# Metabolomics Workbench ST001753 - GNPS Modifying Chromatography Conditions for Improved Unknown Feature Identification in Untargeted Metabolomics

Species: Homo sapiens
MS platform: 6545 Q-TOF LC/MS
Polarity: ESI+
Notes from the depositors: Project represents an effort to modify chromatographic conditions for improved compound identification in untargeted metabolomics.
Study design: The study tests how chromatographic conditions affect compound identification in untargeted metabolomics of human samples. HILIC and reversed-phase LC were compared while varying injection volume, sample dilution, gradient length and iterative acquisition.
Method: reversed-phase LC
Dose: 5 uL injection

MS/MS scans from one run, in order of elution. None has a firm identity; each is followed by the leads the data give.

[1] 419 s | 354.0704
strong (>30%): 108.0452 110.0609 138.0542 [C7H8NO2+ (*Cc1[nH]ccc(=O)c1OC)] 170.0278 354.0731 [precursor]
medium (5-30%): 70.0348 100.8915 109.0468 113.9624 144.0988 145.0491 [C7H10FS+] 171.0324 176.1055 [C11H14NO+ (loss of C4F2N2O2S)] 204.8375 214.0375 279.8070 280.1635 280.7946 284.0511 [C11H11FN3O3S+ (loss of C4H3F)] 321.0912 322.1277 334.0594
Likely 4'-O-Demethyl pantoprazole sulfide, COc1c(CSc2nc3ccc(OC(F)F)cc3[nH]2)[nH]ccc1=O (C15H13F2N3O3S, [M+H]+). Likely class: Benzimidazoles.
Candidates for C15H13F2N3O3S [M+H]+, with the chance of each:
  4'-O-Demethyl pantoprazole sulfide, COc1c(CSc2nc3ccc(OC(F)F)cc3[nH]2)[nH]ccc1=O 0.80
  not listed 0.20

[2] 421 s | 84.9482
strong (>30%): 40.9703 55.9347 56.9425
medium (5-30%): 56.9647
Reads as inorganic or metal-containing ion.

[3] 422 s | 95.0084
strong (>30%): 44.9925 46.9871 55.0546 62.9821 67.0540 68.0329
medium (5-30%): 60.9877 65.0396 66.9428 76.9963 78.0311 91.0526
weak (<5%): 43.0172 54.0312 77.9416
Neutral losses: CH4O to 62.9821. No formula scored well. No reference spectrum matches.
